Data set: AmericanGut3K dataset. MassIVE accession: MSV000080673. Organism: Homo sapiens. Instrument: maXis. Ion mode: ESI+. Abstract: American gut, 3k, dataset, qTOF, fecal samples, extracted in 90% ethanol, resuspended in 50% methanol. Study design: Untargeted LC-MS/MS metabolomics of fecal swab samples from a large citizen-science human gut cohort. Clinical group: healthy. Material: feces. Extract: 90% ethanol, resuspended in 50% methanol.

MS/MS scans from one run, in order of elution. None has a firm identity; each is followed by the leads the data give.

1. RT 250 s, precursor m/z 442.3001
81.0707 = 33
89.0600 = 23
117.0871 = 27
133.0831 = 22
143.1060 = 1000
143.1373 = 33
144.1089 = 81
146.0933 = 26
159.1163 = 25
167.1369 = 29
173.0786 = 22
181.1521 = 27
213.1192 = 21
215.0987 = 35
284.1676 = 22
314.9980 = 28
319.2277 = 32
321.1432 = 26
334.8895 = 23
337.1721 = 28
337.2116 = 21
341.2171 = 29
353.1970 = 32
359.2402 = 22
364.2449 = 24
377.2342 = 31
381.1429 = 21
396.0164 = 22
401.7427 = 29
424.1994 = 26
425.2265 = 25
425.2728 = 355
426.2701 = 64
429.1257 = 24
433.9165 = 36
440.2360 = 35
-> Best ion formula, uncertain: C20H44NO9+. Another ion of the same compound would help confirm this.
Assigned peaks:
  426.2701 C19H40NO9+ loss of CH4
  425.2728 C20H41O9+ loss of NH3
  143.1060 C8H15O2+

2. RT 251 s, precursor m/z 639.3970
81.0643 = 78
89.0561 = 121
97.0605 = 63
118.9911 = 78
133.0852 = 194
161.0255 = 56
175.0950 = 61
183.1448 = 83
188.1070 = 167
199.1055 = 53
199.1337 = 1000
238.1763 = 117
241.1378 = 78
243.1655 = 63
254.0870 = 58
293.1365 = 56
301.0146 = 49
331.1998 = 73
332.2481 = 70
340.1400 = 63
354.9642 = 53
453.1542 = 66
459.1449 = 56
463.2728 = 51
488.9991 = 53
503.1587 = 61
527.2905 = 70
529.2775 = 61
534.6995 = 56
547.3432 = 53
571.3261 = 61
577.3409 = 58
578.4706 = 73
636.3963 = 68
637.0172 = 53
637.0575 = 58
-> Best ion formula, uncertain: C31H59O13+. A better scan would help confirm this.
Assigned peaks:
  547.3432 C28H51O10+ loss of C3H8O3
  293.1365 C16H21O5+
  199.1337 C11H19O3+
  175.0950 C8H15O4+
  133.0852 C6H13O3+

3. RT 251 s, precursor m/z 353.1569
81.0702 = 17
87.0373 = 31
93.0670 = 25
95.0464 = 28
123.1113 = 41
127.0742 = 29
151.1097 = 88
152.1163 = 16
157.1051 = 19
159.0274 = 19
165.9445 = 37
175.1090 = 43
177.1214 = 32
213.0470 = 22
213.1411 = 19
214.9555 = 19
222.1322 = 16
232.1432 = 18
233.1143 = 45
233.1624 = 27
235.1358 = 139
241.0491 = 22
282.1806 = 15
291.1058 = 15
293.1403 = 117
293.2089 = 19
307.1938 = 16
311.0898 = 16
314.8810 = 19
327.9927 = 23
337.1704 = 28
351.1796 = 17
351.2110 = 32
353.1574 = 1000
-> Best ion formula, uncertain: C16H26NaO7+.

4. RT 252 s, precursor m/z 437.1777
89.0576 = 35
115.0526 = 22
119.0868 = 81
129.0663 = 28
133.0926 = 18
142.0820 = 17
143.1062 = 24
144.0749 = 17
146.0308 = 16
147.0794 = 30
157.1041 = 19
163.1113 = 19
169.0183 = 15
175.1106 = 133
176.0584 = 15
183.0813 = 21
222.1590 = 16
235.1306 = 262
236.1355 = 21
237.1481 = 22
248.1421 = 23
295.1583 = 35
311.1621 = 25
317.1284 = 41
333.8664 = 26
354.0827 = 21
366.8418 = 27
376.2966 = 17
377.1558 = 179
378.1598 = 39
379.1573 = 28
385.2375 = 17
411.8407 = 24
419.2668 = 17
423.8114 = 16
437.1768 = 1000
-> Best ion formula, uncertain: C20H30NaO9+.
Assigned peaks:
  437.1768 C20H30NaO9+ precursor
  377.1558 C18H26NaO7+ loss of C2H4O2
  311.1621 C18H24NaO3+
  237.1481 C14H21O3+
  235.1306 C12H20NaO3+
  175.1106 C12H15O+
  163.1113 C11H15O+
  147.0794 C10H11O+
  143.1062 C8H15O2+

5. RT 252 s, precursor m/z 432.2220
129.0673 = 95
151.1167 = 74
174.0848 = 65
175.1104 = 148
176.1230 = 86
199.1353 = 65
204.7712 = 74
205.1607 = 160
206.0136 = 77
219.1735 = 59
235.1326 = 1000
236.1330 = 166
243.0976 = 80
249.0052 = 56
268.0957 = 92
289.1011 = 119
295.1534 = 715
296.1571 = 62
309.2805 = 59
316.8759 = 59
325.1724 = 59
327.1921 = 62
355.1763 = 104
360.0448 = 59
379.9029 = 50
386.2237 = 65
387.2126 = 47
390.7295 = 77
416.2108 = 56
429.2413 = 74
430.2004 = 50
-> Best ion formula, uncertain: C20H34NO9+. A better scan would help confirm this.
Assigned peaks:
  355.1763 C18H27O7+ loss of C2H7NO2
  295.1534 C16H23O5+
  235.1326 C14H19O3+
  219.1735 C15H23O+
  175.1104 C12H15O+

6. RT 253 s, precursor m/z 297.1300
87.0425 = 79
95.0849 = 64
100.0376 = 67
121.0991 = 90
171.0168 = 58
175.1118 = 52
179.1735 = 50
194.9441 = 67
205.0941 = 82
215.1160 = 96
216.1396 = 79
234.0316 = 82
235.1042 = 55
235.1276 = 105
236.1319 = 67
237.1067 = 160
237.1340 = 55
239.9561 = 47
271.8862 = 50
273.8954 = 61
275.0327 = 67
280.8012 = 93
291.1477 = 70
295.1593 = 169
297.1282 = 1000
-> Ion formula C13H22NaO6+; adduct and structure open. A better scan would help confirm this.

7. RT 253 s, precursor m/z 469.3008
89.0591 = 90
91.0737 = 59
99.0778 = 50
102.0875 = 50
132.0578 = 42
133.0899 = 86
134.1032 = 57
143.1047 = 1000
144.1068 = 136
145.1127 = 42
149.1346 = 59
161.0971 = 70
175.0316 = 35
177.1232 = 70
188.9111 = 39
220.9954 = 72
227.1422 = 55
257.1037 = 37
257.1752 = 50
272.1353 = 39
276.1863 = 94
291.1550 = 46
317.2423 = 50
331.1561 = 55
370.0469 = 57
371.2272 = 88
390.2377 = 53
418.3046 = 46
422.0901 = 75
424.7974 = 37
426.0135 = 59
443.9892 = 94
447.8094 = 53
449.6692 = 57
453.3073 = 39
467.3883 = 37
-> Best ion formula, uncertain: C22H45O10+. A better scan would help confirm this. Some main peaks are unassigned, so the spectrum may be mixed.

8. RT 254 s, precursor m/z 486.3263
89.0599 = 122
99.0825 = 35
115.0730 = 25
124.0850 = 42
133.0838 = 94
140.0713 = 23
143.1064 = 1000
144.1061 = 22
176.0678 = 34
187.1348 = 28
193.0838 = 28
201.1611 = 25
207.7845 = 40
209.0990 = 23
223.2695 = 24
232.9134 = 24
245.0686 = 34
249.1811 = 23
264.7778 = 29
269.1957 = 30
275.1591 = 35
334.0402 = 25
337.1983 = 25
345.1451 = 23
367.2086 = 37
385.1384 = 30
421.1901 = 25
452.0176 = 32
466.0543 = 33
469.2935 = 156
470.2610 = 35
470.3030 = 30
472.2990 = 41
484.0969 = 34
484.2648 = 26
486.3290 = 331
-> Best ion formula, uncertain: C22H48NO10+. Another ion of the same compound would help confirm this.
Assigned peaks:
  486.3290 C22H48NO10+ precursor
  143.1064 C8H15O2+
  89.0599 C4H9O2+

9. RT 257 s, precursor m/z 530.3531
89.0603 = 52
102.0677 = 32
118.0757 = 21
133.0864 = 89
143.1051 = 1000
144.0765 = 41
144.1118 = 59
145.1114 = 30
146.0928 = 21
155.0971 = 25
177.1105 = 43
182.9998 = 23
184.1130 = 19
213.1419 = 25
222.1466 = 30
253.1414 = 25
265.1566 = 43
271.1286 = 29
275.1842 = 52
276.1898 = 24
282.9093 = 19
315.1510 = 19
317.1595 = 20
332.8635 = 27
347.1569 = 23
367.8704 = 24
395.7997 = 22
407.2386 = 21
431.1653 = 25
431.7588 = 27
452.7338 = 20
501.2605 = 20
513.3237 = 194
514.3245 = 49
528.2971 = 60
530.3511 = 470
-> Ion formula C24H52NO11+; adduct and structure open. A better scan would help confirm this. Some main peaks are unassigned, so the spectrum may be mixed.

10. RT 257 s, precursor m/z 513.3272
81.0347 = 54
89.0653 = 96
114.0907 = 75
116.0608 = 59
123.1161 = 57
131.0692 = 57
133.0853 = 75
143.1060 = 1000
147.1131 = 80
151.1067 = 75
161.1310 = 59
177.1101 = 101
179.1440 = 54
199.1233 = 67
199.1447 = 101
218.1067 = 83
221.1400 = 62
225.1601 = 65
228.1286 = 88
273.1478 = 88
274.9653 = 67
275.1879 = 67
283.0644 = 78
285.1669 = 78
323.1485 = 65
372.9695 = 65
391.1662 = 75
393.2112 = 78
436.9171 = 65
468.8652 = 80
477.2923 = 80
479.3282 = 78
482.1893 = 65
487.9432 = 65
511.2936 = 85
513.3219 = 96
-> Best ion formula, uncertain: C24H49O11+.
Possible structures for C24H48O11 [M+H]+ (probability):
  CCC(C)(C)C(=O)OCCOCCOCCOCCOCCOCCOCCOCCOCCO: 17%
  CCCCCC(=O)OCCOCCOCCOCCOCCOCCOCCOCCOCCO: 4%
  none of these: 79%
Assigned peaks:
  513.3219 C24H49O11+ precursor
  273.1478 C17H21O3+
  143.1060 C8H15O2+
  133.0853 C6H13O3+
  131.0692 C6H11O3+
  123.1161 C9H15+

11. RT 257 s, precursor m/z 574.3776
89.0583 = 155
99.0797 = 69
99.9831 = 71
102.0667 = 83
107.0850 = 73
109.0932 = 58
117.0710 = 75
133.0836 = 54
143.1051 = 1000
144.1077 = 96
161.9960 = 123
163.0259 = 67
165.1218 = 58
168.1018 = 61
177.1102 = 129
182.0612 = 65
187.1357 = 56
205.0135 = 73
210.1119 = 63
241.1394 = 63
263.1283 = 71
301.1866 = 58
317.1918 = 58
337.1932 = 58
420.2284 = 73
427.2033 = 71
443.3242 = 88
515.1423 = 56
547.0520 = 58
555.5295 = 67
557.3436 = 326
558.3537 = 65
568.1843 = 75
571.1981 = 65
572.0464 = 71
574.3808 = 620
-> Ion formula C26H56NO12+; adduct and structure open. A better scan would help confirm this.

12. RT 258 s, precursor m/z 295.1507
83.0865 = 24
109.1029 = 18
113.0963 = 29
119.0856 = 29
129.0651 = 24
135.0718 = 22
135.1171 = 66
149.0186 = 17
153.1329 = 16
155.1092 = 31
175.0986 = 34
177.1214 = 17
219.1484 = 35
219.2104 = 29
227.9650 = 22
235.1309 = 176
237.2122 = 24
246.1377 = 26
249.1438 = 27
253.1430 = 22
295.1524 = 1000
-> C14H24NaO5+; most likely C14H24O5 as [M+Na]+. No structure assigned. A better scan would help confirm this.
Possible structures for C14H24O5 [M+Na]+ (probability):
  CC(=O)OC1CC(C(C)(C)O)C(OC(C)=O)CC1C: 12%
  CC(=O)OC1CC(C(C)C)CC(OC(C)=O)C1CO (in silico): 4%
  none of these: 84%
Assigned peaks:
  295.1524 C14H24NaO5+ precursor
  253.1430 C14H21O4+ loss of H3NaO
  235.1309 C12H20NaO3+ loss of C2H4O2
  135.1171 C10H15+
  119.0856 C9H11+
  113.0963 C7H13O+

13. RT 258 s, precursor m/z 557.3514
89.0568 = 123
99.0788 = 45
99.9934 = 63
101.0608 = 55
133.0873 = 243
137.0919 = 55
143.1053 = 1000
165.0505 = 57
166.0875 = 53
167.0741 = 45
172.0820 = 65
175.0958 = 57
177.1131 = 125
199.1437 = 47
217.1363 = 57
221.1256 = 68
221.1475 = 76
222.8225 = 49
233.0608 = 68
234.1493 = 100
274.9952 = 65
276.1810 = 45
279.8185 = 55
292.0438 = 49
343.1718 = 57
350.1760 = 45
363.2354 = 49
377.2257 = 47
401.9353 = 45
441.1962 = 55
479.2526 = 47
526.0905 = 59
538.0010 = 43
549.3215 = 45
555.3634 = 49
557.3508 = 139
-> Ion formula C26H53O12+; adduct and structure open. A better scan would help confirm this.

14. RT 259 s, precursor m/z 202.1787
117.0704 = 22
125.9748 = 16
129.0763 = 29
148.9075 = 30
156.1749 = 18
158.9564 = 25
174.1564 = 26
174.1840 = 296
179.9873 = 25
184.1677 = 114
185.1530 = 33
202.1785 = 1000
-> C11H24NO2+; most likely C11H23NO2 as [M+H]+. No structure assigned. A better scan would help confirm this.
Possible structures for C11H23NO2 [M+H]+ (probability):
  11-aminoundecanoicacid, NCCCCCCCCCCC(=O)O: 17%
  none of these: 83%
Assigned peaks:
  202.1785 C11H24NO2+ precursor
  185.1530 C11H21O2+ loss of NH3
  174.1840 C10H24NO+ loss of CO
  156.1749 C10H22N+ loss of CH2O2

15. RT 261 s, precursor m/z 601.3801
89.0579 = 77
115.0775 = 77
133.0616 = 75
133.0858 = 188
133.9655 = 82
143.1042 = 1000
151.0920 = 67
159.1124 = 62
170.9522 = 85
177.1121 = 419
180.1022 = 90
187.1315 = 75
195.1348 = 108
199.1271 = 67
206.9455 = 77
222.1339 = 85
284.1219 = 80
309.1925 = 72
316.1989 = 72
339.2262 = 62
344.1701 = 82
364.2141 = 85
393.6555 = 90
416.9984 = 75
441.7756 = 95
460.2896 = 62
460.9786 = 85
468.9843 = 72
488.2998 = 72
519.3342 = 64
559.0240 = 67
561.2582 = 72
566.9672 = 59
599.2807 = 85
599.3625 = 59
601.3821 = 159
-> Best ion formula, uncertain: C28H57O13+. A better scan would help confirm this. Some main peaks are unassigned, so the spectrum may be mixed.

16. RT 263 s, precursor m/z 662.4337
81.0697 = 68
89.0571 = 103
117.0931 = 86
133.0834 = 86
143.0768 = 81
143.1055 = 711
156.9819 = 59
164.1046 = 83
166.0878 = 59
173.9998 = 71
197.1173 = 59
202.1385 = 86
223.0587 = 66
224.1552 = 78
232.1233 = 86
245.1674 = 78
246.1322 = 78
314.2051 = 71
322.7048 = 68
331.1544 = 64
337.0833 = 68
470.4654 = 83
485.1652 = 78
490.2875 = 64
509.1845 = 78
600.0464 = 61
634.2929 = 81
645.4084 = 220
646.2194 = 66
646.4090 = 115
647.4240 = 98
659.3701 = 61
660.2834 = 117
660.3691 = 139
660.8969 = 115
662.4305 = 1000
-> Ion formula C30H64NO14+; adduct and structure open. A better scan would help confirm this.
Assigned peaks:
  662.4305 C30H64NO14+ precursor
  645.4084 C30H61O14+ loss of NH3
  490.2875 C20H44NO12+
  331.1544 C19H23O5+
  246.1322 C11H20NO5+
  232.1233 C18H16+•
  224.1552 C17H20+•
  223.0587 C11H11O5+
  197.1173 C11H17O3+
  143.1055 C8H15O2+
  81.0697 C6H9+
